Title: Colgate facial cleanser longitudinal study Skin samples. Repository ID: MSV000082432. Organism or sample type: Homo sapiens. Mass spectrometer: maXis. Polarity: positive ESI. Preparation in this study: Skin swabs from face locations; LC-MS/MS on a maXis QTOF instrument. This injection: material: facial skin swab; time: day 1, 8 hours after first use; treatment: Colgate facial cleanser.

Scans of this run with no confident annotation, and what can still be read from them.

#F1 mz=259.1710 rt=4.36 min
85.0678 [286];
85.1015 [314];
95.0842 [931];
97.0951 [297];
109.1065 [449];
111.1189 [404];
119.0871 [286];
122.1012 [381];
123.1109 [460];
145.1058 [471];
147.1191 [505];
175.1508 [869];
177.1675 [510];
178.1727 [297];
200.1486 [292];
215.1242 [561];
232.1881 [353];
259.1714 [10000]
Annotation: Best ion formula, uncertain: C14H27O2S+. Another ion of the same compound would help confirm this.

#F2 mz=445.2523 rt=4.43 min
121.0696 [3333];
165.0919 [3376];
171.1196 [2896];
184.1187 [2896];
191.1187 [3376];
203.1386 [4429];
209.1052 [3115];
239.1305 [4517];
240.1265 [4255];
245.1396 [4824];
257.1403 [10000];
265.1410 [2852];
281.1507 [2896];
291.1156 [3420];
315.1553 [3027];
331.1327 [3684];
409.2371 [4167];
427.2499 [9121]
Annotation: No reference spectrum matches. Formula: undetermined.

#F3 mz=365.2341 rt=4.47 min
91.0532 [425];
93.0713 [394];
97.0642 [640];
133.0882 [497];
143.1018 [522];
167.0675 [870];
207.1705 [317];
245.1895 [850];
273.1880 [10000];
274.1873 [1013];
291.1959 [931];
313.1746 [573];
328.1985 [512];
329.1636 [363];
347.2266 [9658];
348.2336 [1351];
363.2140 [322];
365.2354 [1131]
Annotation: Best ion formula, uncertain: C21H33O5+. This scan alone may not settle the call. Much of the strong signal is not assigned to this ion.

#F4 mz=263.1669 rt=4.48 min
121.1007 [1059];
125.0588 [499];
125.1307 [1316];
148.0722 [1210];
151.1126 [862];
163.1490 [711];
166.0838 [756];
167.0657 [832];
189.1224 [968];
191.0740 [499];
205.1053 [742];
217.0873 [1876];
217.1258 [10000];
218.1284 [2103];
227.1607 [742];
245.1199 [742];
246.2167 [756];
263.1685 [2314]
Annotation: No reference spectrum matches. Formula candidates: C13H27O3S+, score 0.22. Precursor loses C2H6O to 217.1258. Low-mass fragments fit 151.1126 C10H15O+.

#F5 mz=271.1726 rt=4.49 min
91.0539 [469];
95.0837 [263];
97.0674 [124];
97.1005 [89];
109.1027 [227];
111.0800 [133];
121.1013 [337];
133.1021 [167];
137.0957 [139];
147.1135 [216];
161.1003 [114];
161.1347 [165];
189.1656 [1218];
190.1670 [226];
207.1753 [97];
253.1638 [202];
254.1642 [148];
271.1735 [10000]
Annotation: Best ion formula, uncertain: C15H27O2S+. Another ion of the same compound would help confirm this. Confidence 0.53.
Annotated peaks: 271.1735 = C15H27O2S+ (precursor); 207.1753 = C14H23O+ (loss of CH4OS); 189.1656 = C11H25S+ (loss of C4H2O2); 161.1347 = C9H21S+; 137.0957 = C9H13O+; 133.1021 = C10H13+; 121.1013 = C9H13+; 111.0800 = C7H11O+; 97.1005 = C7H13+; 91.0539 = C7H7+

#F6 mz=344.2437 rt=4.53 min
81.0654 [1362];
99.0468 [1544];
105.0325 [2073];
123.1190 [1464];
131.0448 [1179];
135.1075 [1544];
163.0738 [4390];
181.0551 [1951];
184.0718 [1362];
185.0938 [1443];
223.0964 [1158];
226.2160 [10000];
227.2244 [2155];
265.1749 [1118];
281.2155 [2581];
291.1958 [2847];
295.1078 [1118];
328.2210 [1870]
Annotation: Best ion formula, uncertain: C18H34NO5+. This scan alone may not settle the call. Confidence 0.80.
Annotated peaks: 291.1958 = C18H27O3+ (loss of 2 H2O + NH3); 226.2160 = C14H28NO+; 163.0738 = C10H11O2+; 105.0325 = C7H5O+

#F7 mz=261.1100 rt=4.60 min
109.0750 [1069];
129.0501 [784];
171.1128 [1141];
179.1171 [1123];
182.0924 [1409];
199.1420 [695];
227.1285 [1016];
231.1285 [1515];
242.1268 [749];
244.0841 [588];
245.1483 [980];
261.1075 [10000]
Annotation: Best ion formula, uncertain: C13H18NaO4+. This scan alone may not settle the call.

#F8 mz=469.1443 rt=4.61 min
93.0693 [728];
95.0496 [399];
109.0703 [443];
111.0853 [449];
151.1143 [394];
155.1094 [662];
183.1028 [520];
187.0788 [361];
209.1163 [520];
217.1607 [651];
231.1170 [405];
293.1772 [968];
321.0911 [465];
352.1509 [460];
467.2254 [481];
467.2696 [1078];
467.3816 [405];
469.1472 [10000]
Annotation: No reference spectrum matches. Formula: undetermined. Low-mass fragments fit 95.0496 C6H7O+, 93.0693 C7H9+.

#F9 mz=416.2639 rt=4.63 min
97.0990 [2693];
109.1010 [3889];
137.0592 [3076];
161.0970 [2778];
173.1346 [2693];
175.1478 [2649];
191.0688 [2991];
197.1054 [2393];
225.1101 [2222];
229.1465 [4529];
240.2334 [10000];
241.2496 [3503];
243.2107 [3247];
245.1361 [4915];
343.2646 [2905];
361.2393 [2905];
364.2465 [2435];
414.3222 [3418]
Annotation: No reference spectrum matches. Formula: undetermined. Precursor loses C6H8O6 to 240.2334. Low-mass fragments fit 109.1010 C8H13+.

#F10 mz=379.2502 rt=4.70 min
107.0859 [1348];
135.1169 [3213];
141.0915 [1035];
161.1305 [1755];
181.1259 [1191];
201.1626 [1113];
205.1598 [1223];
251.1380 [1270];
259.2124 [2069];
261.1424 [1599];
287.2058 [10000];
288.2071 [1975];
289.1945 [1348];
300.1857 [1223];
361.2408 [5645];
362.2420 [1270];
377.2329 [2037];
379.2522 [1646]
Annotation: Best ion formula, uncertain: C22H35O5+. This scan alone may not settle the call.

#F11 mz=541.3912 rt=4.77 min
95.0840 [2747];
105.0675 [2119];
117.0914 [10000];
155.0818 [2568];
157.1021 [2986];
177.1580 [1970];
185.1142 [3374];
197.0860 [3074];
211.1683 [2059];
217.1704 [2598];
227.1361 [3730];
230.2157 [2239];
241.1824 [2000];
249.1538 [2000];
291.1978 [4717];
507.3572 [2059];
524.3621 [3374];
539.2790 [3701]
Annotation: Composition C27H57O10+; not identified further. This scan alone may not settle the call. Much of the strong signal is not assigned to this ion.

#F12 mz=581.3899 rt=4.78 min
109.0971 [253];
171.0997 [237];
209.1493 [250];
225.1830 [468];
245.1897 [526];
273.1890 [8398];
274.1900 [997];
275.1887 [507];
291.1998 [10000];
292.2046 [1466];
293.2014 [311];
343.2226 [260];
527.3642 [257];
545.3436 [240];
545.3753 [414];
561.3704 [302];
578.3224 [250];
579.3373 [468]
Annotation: Best ion formula, uncertain: C30H61O6S2+. Confidence 0.84.
Annotated peaks: 291.1998 = C15H31O3S+; 273.1890 = C15H29O2S+; 245.1897 = C17H25O+; 225.1830 = C14H25O2+

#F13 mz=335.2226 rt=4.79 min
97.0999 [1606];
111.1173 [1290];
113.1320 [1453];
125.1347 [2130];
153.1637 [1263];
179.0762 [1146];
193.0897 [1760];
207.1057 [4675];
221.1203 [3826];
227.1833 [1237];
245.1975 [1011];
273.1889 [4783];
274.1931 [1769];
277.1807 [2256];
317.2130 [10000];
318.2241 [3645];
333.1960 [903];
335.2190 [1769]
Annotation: Best ion formula, uncertain: C20H31O4+. This scan alone may not settle the call. Much of the strong signal is not assigned to this ion.

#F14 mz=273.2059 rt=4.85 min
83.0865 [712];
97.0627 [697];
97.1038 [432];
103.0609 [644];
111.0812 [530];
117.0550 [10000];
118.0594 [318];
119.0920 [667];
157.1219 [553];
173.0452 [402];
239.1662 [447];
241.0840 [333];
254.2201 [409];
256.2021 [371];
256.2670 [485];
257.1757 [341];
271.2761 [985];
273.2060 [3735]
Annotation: Best ion formula, uncertain: C15H29O4+. Confidence 0.51.
Annotated peaks: 273.2060 = C15H29O4+ (precursor); 157.1219 = C9H17O2+; 117.0550 = C5H9O3+; 111.0812 = C7H11O+; 83.0865 = C6H11+

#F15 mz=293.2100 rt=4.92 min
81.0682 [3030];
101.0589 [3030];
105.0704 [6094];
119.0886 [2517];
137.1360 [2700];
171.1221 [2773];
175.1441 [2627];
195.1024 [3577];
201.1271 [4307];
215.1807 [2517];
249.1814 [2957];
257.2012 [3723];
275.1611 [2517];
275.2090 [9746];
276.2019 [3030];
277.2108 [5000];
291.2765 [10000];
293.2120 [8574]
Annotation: Composition C18H29O3+; not identified further. This scan alone may not settle the call. Much of the strong signal is not assigned to this ion.
